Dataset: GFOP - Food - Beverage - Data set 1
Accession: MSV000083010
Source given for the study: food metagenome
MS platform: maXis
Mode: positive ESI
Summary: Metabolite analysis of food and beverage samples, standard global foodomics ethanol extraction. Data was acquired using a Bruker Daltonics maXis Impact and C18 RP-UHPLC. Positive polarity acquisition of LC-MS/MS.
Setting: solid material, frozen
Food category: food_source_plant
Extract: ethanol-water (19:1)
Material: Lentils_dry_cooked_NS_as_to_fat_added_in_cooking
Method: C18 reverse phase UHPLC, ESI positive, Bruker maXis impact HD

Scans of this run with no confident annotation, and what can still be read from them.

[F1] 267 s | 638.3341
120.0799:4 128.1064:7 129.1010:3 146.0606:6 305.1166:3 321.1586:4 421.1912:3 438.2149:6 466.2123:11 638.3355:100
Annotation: Peaks explained: 146.0606 C9H8NO+, 128.1064 C7H14NO+. Ion formula probably C35H45N5NaO5+. Estimated probability 0.55.

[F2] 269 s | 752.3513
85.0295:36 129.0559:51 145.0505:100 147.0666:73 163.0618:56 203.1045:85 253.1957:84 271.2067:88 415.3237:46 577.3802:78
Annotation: Fragments with one fitting formula: 85.0295 C4H5O2+.

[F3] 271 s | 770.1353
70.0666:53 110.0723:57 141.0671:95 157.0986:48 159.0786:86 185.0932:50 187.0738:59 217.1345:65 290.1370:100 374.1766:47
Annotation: Fragments with one fitting formula: 70.0666 C4H8N+. Possible markers: 70.0666 (proline immonium).

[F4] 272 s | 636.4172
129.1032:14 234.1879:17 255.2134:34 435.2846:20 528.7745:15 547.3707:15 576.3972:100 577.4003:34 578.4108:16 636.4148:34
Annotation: Ion C35H58NO9+, likely [M+H]+ of C35H57NO9; structure open. This scan alone may not settle the call. Estimated probability 0.81.
Candidates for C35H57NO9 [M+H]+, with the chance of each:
CC(=O)OC1CC(C)CNC12OC1CC3C4CCC5CC(OC6OC(CO)C(O)C(O)C6O)CCC5(C)C4CCC3(C)C1C2C (in silico): 0.15
something else: 0.85

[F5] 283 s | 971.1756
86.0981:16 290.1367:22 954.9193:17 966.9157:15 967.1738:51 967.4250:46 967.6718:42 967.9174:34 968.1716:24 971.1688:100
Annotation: Fragments with one fitting formula: 86.0981 C5H12N+. Possible markers: 86.0981 (leucine or isoleucine immonium).

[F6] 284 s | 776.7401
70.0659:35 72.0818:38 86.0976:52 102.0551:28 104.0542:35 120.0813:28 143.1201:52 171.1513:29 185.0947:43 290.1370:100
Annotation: Fragments with one fitting formula: 143.1201 C7H15N2O+, 102.0551 C4H8NO2+, 86.0976 C5H12N+, 72.0818 C4H10N+, 70.0659 C4H8N+. Possible markers: 86.0976 (leucine or isoleucine immonium), 70.0659 (proline immonium).

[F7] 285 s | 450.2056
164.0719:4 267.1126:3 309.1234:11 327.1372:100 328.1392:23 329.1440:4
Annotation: Tentative formulas, best first: C25H28N3O5+ (95% of fragment height).

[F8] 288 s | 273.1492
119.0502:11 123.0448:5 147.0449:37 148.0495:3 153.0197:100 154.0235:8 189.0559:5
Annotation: Ion formula probably C15H22NaO3+. This ion alone may not settle the call. Some main peaks are unassigned, so the spectrum may be mixed.

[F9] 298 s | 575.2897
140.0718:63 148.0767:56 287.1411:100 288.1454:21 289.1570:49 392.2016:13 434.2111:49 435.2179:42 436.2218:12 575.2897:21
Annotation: Tentative formulas, best first: C32H39N4O6+ (97% of fragment height).

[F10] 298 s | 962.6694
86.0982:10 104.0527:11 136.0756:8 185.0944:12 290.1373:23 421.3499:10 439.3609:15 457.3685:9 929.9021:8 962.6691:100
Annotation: Fragments with one fitting formula: 86.0982 C5H12N+. Possible markers: 86.0982 (leucine or isoleucine immonium).

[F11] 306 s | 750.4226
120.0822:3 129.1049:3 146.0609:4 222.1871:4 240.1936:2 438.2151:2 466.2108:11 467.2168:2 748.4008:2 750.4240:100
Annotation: Tentative formulas, best first: C41H61NNaO10+ (90% of fragment height).

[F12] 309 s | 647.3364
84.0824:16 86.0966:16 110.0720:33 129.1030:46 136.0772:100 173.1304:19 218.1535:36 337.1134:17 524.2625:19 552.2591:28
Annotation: Fragments with one fitting formula: 86.0966 C5H12N+, 84.0824 C5H10N+. Possible markers: 86.0966 (leucine or isoleucine immonium), 84.0824 (lysine or pipecolate immonium).

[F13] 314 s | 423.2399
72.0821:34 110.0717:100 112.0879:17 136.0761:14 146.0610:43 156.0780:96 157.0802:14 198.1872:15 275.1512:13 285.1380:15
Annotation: Tentative formulas, best first: C24H31N4O3+ (92% of fragment height). Fragments with one fitting formula: 72.0821 C4H10N+.

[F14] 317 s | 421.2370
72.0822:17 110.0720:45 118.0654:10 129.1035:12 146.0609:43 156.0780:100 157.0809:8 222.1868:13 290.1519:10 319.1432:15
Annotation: Fragments with one fitting formula: 72.0822 C4H10N+.

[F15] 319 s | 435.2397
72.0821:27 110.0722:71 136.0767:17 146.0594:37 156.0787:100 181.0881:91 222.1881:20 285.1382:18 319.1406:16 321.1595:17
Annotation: Fragments with one fitting formula: 72.0821 C4H10N+.

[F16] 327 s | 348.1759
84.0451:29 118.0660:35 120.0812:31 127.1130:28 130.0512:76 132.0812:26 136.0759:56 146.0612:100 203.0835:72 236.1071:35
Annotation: Likely calcium adduct ion: CaC16H33O3Cl+. Estimated probability 0.51.

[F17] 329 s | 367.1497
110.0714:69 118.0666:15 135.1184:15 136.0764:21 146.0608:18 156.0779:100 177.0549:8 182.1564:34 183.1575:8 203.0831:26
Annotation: Fragments with one fitting formula: 135.1184 C10H15+.

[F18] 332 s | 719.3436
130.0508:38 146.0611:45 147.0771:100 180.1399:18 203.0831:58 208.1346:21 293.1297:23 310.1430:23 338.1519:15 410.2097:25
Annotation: Tentative formulas, best first: C36H51N2O13+ (100% of fragment height).

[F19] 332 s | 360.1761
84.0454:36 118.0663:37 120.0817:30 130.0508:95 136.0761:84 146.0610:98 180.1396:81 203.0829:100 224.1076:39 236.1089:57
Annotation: Reads as metal adduct ion. Estimated probability 0.56.

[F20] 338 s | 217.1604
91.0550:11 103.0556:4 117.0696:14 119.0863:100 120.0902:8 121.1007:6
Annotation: Peaks explained: 119.0863 C9H11+, 117.0696 C9H9+, 91.0550 C7H7+. [M+H]+ of C15H20O; a weak lead is ar-Turmerone, CC(C)=CC(=O)CC(C)c1ccc(C)cc1 or something close to it. Class: Prenol lipids. Estimated probability 0.50.
Candidates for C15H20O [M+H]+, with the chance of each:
ar-Turmerone, CC(C)=CC(=O)CC(C)c1ccc(C)cc1: 0.47
something else: 0.53

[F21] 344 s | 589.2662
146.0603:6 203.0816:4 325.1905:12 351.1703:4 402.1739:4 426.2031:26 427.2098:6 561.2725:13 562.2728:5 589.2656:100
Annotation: Precursor loses CO to 561.2725, C6H10O5 to 427.2098.

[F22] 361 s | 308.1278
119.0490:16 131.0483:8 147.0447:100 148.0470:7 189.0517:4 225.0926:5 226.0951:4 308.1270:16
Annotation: [M+Na]+ of C17H19NO3, probably Piperine, O=C(C=CC=Cc1ccc2c(c1)OCO2)N1CCCCC1. This ion alone may not settle the call. Estimated probability 0.87.

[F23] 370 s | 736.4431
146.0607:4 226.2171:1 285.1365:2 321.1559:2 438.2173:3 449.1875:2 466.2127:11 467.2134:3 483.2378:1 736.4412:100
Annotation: Tentative formulas, best first: C43H62NO9+ (97% of fragment height).

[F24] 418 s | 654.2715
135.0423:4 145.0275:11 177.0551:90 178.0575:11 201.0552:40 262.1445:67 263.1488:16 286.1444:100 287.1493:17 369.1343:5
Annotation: Tentative formulas, best first: C26H44N3O16+ (97% of fragment height).

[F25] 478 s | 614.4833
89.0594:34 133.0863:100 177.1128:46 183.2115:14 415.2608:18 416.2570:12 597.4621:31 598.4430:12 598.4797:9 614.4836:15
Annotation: Peaks explained: 177.1128 C8H17O4+, 133.0863 C6H13O3+. [M+NH4]+ of C31H64O10; a weak lead is CCCCCCCCCCCCCOCCOCCOCCOCCOCCOCCOCCOCCOCCO or something close to it. Class: Organooxygen compounds. Estimated probability 0.51.
Candidates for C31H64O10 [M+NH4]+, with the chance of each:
CCCCCCCCCCCCCOCCOCCOCCOCCOCCOCCOCCOCCOCCO: 0.37
CC(C)CCCCCCCCCCOCCOCCOCCOCCOCCOCCOCCOCCOCCO: 0.06
CCCCCCCCCCC(C)COCCOCCOCCOCCOCCOCCOCCOCCOCCO: 0.04
something else: 0.53

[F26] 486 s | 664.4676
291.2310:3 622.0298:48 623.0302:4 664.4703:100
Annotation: Ion formula probably C32H67NNaO11+. This ion alone may not settle the call.

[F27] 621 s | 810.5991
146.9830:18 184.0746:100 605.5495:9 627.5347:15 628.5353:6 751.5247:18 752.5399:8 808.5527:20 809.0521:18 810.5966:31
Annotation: Ion C46H85NO8P+, likely [M+H]+ of C46H84NO8P; structure open. Class: Glycerophospholipids. This scan alone may not settle the call. Estimated probability 0.86.

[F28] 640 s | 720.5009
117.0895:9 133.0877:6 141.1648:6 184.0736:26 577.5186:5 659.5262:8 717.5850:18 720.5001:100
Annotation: Assigned ions: 184.0736 C5H15NO4P+, 141.1648 C10H21+. Ion formula probably C41H71NO7P+. Estimated probability 0.59.

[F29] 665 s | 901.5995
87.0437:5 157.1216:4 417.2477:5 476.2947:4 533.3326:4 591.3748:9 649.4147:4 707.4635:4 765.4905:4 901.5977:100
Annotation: Fragments with one fitting formula: 87.0437 C4H7O2+.
